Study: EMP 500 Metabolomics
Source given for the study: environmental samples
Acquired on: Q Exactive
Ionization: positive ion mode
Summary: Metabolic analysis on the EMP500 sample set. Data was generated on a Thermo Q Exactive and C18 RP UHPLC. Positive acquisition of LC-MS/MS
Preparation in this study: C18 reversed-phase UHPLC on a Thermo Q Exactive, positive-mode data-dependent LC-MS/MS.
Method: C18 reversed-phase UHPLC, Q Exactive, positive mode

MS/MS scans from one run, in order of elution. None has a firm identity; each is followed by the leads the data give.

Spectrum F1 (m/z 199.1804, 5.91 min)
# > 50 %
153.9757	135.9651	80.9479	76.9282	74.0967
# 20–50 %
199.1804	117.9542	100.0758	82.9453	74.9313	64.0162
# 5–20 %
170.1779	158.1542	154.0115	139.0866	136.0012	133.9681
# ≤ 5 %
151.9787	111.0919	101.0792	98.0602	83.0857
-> Ion formula probably C11H23N2O+. A better scan would help confirm this. Much of the strong signal is not assigned to this ion.

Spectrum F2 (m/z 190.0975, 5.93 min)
# > 50 %
190.0966 [C10H12N3O+ (precursor)]
# 20–50 %
125.0711 [C6H9N2O+]	107.0604 [C6H7N2+]
# 5–20 %
148.0868 [C8H10N3+]	118.0861	84.0446 [C4H6NO+]	80.9482	73.0287	66.0343 [C4H4N+]
# ≤ 5 %
173.0819	172.0862 [C10H10N3+]	150.0658 [C7H8N3O+]	150.0548	149.0818	149.0705	149.0227	134.9990	130.0491	126.0738	121.9657	108.0629	58.0656
-> C10H12N3O+; most likely C10H11N3O as [M+H]+. No structure assigned.
Candidates for C10H11N3O [M+H]+, with the chance of each: Cc1cc(C)n2c(=O)cc(C)nc2n1 (in silico) (0.12); not listed (0.88)

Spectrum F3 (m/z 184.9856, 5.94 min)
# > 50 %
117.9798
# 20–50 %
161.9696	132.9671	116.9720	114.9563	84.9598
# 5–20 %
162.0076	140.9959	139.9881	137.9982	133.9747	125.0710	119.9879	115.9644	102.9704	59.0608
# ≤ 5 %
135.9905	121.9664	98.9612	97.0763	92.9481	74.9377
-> Likely inorganic or metal-containing ion.

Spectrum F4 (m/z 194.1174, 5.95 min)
# > 50 %
194.1173 [C11H16NO2+ (precursor)]	135.0442 [C8H7O2+]
# 5–20 %
130.0167	58.0657 [C3H8N+]
# ≤ 5 %
177.1020	176.0827	153.0652	152.1183	152.0820	151.0977	151.0865	148.0274	136.0485	135.1167 [C10H15+]	135.0919	129.0202	126.0659	124.0869	107.0490 [C7H7O+]	89.0598
-> C11H16NO2+; most likely C11H15NO2 as [M+H]+. No structure assigned. A better scan would help confirm this.
Candidates for C11H15NO2 [M+H]+, with the chance of each: Butyl 4-aminobenzoate, CCCCOC(=O)c1ccc(N)cc1 (0.21); CNC(C)Cc1cccc(C(=O)O)c1 (in silico) (0.03); 1,3-Benzodioxolylbutanamine, CCC(N)Cc1ccc2c(c1)OCO2 (0.03); not listed (0.73)

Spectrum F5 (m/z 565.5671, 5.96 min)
# > 50 %
310.3095 [C20H40NO+]	282.2781 [C18H36NO+]
# 20–50 %
327.3377 [C20H43N2O+]	309.3254 [C20H41N2+]	281.2943 [C18H37N2+]	80.9481
# 5–20 %
551.6952	477.4343	299.3044 [C18H39N2O+]	271.0264	201.0368	196.0562	66.9750
-> Tentatively N-[2-(hexadecanoylamino)ethyl]octadecanamide, CCCCCCCCCCCCCCCCCC(=O)NCCNC(=O)CCCCCCCCCCCCCCC or a related isomer (C36H72N2O2, [M+H]+).
Candidates for C36H72N2O2 [M+H]+, with the chance of each: N-[2-(hexadecanoylamino)ethyl]octadecanamide, CCCCCCCCCCCCCCCCCC(=O)NCCNC(=O)CCCCCCCCCCCCCCC (0.37); not listed (0.63)

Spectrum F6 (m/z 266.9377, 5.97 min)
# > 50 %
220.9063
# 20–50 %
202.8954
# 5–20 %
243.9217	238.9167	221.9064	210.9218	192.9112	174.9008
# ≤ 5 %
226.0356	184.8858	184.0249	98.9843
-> Likely inorganic or metal-containing ion.

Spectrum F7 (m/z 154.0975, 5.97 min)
# > 50 %
154.0974 [C7H12N3O+ (precursor)]	126.0663 [C5H8N3O+]
# 20–50 %
98.0181
# 5–20 %
136.0867 [C7H10N3+]	131.9738	130.0167	113.9635	113.1074	113.0710 [C5H9N2O+]	112.0869 [C5H10N3+]	112.0757 [C6H10NO+]	112.0503 [C4H6N3O+]	109.0755 [C6H9N2+]	101.0113	98.0071	95.0604 [C5H7N2+]	89.0130	89.0019	70.0654 [C4H8N+]
# ≤ 5 %
114.0912 [C6H12NO+]	90.0009	59.0609
-> C7H12N3O+; most likely C7H11N3O as [M+H]+. No structure assigned.
Candidates for C7H11N3O [M+H]+, with the chance of each: N-Acetylhistamine, CC(=O)NCCc1c[nH]cn1 (0.10); not listed (0.90)

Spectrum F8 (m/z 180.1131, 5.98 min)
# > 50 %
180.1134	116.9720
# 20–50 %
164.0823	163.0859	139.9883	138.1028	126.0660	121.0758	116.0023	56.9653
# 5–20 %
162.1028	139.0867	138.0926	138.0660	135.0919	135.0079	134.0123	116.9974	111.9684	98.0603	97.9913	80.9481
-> Ion formula probably C9H14N3O+. A better scan would help confirm this.

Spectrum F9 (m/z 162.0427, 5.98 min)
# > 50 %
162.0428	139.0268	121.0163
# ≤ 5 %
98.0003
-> Probably not a sample metabolite as such: calcium adduct ion, CaC2H10N4O2+.

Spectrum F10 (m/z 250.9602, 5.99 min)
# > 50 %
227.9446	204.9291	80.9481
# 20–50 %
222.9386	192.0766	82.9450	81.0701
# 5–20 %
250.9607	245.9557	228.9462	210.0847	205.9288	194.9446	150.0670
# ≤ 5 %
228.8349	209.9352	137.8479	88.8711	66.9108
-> Likely inorganic or metal-containing ion.

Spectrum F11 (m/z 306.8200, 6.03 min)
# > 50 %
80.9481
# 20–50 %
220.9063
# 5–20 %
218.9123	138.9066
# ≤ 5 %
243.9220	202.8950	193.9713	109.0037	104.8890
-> Likely inorganic or metal-containing ion.

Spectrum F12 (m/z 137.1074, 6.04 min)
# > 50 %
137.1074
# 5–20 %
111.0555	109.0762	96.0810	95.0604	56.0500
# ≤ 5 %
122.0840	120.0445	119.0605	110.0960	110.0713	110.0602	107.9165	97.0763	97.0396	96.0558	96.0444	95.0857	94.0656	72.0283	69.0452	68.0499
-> The ion is C8H13N2+.

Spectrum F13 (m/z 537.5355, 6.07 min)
# > 50 %
282.2786 [C18H36NO+]
# 20–50 %
299.3051 [C18H39N2O+]	281.2951 [C18H37N2+]
# 5–20 %
283.2812
# ≤ 5 %
537.5345 [C34H69N2O2+ (precursor)]	389.9638	244.7680	89.0598	80.9482	73.0289
-> Tentatively N-[2-(hexadecanoylamino)ethyl]hexadecanamide, CCCCCCCCCCCCCCCC(=O)NCCNC(=O)CCCCCCCCCCCCCCC or a related isomer (C34H68N2O2, [M+H]+). Class: Fatty Acyls.
Candidates for C34H68N2O2 [M+H]+, with the chance of each: N-[2-(hexadecanoylamino)ethyl]hexadecanamide, CCCCCCCCCCCCCCCC(=O)NCCNC(=O)CCCCCCCCCCCCCCC (0.68); not listed (0.32)

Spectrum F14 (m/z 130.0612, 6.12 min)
# > 50 %
87.0555 [C3H7N2O+]	87.0042	85.0398 [C3H5N2O+]
# 5–20 %
113.9639	96.0092	88.9527	88.0758	77.9989	60.0450 [C2H6NO+]	59.0609 [C2H7N2+]
# ≤ 5 %
130.0627 [C4H8N3O2+ (precursor)]	114.0550	95.0314	88.0586	87.0918	70.0655
-> C4H8N3O2+; most likely C4H7N3O2 as [M+H]+. No structure assigned.

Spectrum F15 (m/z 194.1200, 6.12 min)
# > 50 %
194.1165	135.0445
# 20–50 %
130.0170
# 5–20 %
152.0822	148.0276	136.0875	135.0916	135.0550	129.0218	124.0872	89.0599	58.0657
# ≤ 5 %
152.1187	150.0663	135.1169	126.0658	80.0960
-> Fragments with one fitting formula: 89.0599 C4H9O2+, 58.0657 C3H8N+. No confident formula. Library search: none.

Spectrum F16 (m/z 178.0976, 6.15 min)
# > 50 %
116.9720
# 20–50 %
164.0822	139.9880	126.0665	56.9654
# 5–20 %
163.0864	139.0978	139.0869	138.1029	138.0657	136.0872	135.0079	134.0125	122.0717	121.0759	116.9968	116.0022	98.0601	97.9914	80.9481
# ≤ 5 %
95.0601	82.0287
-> Ion formula probably C9H12N3O+. A better scan would help confirm this. Much of the strong signal is not assigned to this ion.

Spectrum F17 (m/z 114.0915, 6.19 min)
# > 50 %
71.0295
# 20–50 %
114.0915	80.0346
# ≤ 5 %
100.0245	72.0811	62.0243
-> Ion formula probably C6H12NO+. Much of the strong signal is not assigned to this ion.

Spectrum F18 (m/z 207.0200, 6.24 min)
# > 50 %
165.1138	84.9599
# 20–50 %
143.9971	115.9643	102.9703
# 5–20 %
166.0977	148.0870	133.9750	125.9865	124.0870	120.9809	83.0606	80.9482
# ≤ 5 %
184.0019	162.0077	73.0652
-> Probably not a sample metabolite as such: calcium adduct ion, CaC8H9NO3+.

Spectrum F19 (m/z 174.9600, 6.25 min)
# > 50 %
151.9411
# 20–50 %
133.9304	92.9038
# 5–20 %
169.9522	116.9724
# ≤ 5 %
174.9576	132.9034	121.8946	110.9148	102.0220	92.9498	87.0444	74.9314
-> Likely inorganic or metal-containing ion.

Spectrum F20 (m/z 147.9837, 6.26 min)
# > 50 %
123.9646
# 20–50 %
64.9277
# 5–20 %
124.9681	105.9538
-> Likely inorganic or metal-containing ion.

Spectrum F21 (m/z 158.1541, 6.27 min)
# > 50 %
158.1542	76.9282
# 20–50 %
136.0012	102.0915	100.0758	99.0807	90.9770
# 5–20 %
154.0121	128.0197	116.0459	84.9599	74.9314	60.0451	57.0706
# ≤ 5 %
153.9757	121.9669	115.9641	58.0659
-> C9H20NO+; most likely C9H19NO as [M+H]+. No structure assigned.

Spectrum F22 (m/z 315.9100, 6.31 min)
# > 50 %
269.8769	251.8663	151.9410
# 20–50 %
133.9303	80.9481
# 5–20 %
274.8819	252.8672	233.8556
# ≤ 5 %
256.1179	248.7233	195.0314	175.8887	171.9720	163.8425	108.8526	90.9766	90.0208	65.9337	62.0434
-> Likely inorganic or metal-containing ion.
